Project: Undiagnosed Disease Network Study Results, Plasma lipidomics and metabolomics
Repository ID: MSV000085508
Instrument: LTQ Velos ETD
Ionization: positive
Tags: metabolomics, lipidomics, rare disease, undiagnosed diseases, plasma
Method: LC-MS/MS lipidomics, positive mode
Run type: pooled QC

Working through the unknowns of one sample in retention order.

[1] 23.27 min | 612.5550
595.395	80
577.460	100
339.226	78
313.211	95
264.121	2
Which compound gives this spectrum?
Ion formula C37H74NO5+; adduct and structure open. This scan alone may not settle the call. Some main peaks are unassigned, so the spectrum may be mixed.

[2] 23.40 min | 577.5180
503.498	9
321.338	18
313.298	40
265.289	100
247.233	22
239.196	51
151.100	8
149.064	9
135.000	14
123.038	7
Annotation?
Ion formula C37H69O4+; adduct and structure open. This scan alone may not settle the call.

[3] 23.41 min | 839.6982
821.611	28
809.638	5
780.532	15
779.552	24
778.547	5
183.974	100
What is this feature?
Best ion formula, uncertain: C49H96N2O6P+. This scan alone may not settle the call.

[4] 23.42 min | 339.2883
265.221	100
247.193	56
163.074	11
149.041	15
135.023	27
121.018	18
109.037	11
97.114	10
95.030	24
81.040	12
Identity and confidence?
Ion formula C21H39O3+; adduct and structure open. This scan alone may not settle the call. Some main peaks are unassigned, so the spectrum may be mixed.

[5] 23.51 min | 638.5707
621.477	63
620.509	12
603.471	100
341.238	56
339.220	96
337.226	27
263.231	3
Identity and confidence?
Ion formula C39H76NO5+; adduct and structure open. This scan alone may not settle the call.

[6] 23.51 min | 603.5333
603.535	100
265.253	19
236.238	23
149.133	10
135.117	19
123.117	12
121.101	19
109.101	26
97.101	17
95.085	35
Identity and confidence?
Likely formula C39H72O5 ([M+H-H2O]+, ion C39H71O4+). Likely class: Glycerolipids. Estimated probability 0.87.
Fragment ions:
- 95.085 C7H11+
- 97.101 C7H13+
- 109.101 C8H13+
- 121.101 C9H13+
- 123.117 C9H15+
- 135.117 C10H15+
- 149.133 C11H17+
- 265.253 C18H33O+
- 603.535 precursor

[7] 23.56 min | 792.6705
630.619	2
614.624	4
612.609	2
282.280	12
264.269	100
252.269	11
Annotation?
Likely the lipid HexCer 42:2;O2 (C48H91NO8, [M+H-H2O]+). Estimated probability 0.82.
Fragment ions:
- 252.269 C17H34N+
- 264.269 C18H34N+
- 282.280 C18H36NO+
- 614.624 C42H80NO+

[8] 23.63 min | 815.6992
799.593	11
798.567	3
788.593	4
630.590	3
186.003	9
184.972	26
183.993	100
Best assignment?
Tentatively the lipid SM 42:1;O2 (C47H95N2O6P, [M+H]+). Estimated probability 0.61.
Fragment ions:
- 183.993 C7H5O4P+•
